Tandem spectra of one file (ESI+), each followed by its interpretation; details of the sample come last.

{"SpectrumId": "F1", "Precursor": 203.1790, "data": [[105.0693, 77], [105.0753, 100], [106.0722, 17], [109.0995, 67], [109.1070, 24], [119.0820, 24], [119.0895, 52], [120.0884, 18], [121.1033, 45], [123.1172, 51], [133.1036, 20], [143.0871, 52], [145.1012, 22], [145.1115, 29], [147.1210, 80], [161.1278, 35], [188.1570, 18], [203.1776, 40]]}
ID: The ion is C15H23+. Some main peaks are unassigned, so the spectrum may be mixed. Retention time: 2.6 min. CE 20.

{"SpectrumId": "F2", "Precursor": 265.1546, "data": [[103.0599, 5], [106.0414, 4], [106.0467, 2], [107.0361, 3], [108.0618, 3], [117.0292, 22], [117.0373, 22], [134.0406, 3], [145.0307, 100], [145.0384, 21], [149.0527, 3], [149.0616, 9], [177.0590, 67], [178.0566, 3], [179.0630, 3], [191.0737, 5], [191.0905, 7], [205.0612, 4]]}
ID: Ion formula probably C14H21N2O3+. This spectrum alone may not be enough to confirm it. Some main peaks are unassigned, so the spectrum may be mixed. Retention time: 0.2 min. CE 20.

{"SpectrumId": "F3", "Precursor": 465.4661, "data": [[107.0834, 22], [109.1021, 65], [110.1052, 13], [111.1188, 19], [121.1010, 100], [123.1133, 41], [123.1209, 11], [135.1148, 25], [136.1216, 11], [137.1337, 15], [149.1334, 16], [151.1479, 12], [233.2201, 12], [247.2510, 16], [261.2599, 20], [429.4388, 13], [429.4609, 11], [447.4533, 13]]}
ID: Ion formula probably C31H61O2+. Retention time: 3.6 min. CE 20.

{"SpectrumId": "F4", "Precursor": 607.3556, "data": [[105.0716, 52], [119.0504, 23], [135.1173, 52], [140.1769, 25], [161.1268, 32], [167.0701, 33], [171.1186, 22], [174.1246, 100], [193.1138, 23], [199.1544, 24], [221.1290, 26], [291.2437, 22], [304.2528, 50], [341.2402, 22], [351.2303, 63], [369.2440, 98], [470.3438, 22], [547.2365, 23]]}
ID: Small ions: 135.1173 C10H15+. Formula: undetermined. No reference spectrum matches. Retention time: 2.0 min. CE 20.

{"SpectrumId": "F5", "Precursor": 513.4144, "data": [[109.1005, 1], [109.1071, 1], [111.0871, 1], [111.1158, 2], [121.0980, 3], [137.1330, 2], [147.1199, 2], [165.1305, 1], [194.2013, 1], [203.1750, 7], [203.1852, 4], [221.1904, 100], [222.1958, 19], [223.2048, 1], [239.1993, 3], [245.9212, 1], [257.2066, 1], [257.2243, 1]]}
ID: Ion formula probably C30H57O6+. (p = 0.73). Retention time: 0.8 min. CE 20.
Peak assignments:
221.1904: C15H25O+

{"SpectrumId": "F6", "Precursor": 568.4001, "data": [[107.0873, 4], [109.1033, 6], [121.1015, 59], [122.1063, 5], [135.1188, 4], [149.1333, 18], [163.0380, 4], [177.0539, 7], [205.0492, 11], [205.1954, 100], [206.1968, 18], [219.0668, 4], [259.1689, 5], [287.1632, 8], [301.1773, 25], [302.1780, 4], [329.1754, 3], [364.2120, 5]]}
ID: Small ions: 149.1333 C11H17+. Formula: undetermined. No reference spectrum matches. Retention time: 3.4 min. CE 20.

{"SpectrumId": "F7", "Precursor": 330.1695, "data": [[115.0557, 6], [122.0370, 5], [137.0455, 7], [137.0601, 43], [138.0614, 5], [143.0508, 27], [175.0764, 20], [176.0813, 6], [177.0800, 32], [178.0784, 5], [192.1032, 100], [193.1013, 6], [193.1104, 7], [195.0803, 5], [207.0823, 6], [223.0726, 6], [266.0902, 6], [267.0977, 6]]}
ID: Ion formula probably C19H24NO4+. This spectrum alone may not be enough to confirm it. Retention time: 0.2 min. CE 20.

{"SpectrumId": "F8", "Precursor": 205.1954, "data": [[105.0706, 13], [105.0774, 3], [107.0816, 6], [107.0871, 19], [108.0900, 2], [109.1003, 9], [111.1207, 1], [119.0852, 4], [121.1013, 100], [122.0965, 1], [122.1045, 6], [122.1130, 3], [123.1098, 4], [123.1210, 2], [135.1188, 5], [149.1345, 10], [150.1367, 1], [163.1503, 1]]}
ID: The ion is C15H25+. A better scan would help confirm this. (p = 0.95). Retention time: 3.4 min. CE 20.
Peak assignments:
105.0706: C8H9+ (C7H16 lost)
109.1003: C8H13+ (C7H12 lost)
119.0852: C9H11+ (C6H14 lost)

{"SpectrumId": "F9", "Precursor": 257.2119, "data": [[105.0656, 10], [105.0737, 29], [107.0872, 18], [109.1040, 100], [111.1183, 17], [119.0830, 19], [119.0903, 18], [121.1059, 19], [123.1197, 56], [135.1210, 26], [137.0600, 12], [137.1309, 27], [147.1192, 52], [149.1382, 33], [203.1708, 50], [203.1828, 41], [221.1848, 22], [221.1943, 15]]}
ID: Ion formula probably C15H29O3+. Another ion of the same compound would help confirm this. Some main peaks are unassigned, so the spectrum may be mixed. Retention time: 0.7 min. CE 20.

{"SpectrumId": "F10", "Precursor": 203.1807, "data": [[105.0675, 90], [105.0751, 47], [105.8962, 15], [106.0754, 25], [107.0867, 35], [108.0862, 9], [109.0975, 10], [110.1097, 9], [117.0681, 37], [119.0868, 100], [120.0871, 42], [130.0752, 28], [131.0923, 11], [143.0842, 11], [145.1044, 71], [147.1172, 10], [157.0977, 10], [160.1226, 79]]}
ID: Ion formula probably C15H23+. A better scan would help confirm this. Some main peaks are unassigned, so the spectrum may be mixed. Retention time: 3.1 min. CE 20.

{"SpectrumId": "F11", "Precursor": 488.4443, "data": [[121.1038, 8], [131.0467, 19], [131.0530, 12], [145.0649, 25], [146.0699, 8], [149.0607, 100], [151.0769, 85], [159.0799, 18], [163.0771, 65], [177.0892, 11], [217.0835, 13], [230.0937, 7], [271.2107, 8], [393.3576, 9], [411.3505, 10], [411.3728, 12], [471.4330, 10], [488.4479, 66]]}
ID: Ion formula probably C32H58NO2+. Some main peaks are unassigned, so the spectrum may be mixed. Retention time: 3.4 min. CE 20.

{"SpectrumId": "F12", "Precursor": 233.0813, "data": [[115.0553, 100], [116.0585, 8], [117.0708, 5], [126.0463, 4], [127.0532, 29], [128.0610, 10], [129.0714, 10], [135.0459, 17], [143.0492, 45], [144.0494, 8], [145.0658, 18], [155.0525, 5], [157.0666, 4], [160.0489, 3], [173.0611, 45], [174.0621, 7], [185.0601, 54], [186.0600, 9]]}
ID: The ion is C13H13O4+. A better scan would help confirm this. Retention time: 0.4 min. CE 20.

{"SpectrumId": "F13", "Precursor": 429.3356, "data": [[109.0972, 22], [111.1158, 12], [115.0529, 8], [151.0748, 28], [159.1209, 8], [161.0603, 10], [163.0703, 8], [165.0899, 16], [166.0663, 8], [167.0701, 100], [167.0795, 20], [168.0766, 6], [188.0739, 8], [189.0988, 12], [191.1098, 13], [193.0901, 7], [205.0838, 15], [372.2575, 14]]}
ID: Ion formula probably C28H45O3+. (p = 0.79). Retention time: 2.3 min. CE 20.
Peak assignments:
111.1158: C8H15+
151.0748: C9H11O2+
161.0603: C10H9O2+
167.0701: C9H11O3+

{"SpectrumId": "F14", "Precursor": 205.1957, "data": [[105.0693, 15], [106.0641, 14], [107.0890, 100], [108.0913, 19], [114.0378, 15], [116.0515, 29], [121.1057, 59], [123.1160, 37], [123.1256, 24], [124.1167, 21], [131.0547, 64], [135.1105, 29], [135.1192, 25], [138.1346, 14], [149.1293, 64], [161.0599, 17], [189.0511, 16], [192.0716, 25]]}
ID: Ion formula probably C15H25+. Some main peaks are unassigned, so the spectrum may be mixed. Retention time: 0.7 min. CE 20.

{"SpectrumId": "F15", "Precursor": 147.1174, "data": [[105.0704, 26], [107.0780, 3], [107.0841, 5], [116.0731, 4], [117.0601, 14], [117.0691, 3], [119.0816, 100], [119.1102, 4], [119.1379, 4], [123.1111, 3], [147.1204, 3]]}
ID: The ion is C11H15+. Possibly formed in the source. Some main peaks are unassigned, so the spectrum may be mixed. Retention time: 0.9 min. CE 20.

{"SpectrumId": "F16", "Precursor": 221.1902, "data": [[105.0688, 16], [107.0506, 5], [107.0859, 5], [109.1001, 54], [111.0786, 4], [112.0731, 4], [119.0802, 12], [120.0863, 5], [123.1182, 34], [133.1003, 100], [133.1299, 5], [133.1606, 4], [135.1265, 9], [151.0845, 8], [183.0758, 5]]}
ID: The ion is C15H25O+. A better scan would help confirm this. Retention time: 3.2 min. CE 20.

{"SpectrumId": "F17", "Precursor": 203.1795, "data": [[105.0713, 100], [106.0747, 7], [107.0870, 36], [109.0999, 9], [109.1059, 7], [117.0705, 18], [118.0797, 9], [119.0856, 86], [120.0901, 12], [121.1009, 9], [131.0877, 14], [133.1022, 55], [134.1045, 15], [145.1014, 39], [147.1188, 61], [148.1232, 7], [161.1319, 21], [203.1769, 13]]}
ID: The ion is C15H23+. A better scan would help confirm this. Retention time: 0.9 min. CE 20.

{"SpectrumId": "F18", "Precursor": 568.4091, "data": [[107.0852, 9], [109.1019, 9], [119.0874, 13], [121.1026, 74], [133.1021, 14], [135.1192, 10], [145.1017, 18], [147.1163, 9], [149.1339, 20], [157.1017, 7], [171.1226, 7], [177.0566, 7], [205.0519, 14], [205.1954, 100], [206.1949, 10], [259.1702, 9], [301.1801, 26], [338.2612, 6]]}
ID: Small ions: 157.1017 C12H13+, 147.1163 C11H15+, 145.1017 C11H13+, 133.1021 C10H13+, 109.1019 C8H13+, 107.0852 C8H11+. Formula: undetermined. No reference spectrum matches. Retention time: 3.5 min. CE 20.

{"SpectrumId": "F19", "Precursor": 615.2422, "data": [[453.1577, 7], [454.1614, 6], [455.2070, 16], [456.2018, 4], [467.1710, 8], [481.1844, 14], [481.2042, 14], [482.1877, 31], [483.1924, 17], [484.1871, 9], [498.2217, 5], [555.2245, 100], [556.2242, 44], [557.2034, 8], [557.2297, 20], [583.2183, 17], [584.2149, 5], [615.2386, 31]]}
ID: Losses from the precursor: CH4O to 583.2183, C2H4O2 to 555.2245. Formula: undetermined. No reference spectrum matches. Retention time: 1.9 min. CE 20.

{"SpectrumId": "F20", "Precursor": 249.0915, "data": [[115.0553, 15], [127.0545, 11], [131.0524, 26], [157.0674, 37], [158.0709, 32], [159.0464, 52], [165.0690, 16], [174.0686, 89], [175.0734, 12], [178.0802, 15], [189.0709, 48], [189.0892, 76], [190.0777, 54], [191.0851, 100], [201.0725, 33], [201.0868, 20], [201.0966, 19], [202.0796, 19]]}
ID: Losses from the precursor: C2H4O2 to 189.0709. Small ions: 158.0709 C9H8N3+, 127.0545 C10H7+, 115.0553 C9H7+. Formula: undetermined. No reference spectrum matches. Retention time: 0.3 min. CE 20.

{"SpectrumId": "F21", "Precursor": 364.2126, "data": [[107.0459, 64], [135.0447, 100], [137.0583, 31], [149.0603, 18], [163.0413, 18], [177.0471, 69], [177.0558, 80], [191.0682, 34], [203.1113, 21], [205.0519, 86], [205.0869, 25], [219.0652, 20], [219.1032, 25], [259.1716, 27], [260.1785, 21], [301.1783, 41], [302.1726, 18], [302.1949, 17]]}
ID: Ion formula probably C20H30NO5+. A better scan would help confirm this. Retention time: 3.5 min. CE 20.

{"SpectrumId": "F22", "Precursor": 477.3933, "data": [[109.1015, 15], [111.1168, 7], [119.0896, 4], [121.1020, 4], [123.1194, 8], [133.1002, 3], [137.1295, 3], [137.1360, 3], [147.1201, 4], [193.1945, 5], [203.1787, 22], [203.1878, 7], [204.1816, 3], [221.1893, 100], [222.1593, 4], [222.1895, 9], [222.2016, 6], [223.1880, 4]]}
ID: Ion formula probably C30H53O4+. (p = 0.66). Retention time: 1.1 min. CE 20.
Peak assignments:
109.1015: C8H13+
111.1168: C8H15+
193.1945: C14H25+
203.1787: C15H23+
221.1893: C15H25O+

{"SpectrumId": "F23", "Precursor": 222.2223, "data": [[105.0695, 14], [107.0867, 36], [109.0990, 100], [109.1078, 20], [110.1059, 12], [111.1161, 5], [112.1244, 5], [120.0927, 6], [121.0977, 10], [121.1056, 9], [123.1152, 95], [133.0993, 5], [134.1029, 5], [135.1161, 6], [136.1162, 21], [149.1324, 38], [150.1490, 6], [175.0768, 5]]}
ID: Ion formula probably C15H28N+. Some main peaks are unassigned, so the spectrum may be mixed. Retention time: 0.7 min. CE 20.

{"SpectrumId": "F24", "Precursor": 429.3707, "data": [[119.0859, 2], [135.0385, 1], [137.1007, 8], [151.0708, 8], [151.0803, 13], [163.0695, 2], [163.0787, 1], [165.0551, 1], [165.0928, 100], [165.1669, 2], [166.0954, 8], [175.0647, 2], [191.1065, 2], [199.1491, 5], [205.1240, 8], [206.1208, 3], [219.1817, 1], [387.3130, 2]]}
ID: Ion formula probably C29H49O2+. A better scan would help confirm this. Some main peaks are unassigned, so the spectrum may be mixed. Retention time: 2.9 min. CE 20.

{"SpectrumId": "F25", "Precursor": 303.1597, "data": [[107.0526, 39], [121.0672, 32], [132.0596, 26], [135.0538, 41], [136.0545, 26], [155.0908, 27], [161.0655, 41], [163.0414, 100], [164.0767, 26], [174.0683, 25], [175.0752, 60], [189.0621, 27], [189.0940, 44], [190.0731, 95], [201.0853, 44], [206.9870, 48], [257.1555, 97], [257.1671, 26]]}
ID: Losses from the precursor: CH2O2 to 257.1555. Formula: undetermined. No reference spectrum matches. Retention time: 0.6 min. CE 20.

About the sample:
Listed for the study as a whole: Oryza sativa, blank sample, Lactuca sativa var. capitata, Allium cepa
MS platform: Waters Xevo G2 Q-Tof
Run details: tissue: leaf, stem; organism: Lindera praecox
Data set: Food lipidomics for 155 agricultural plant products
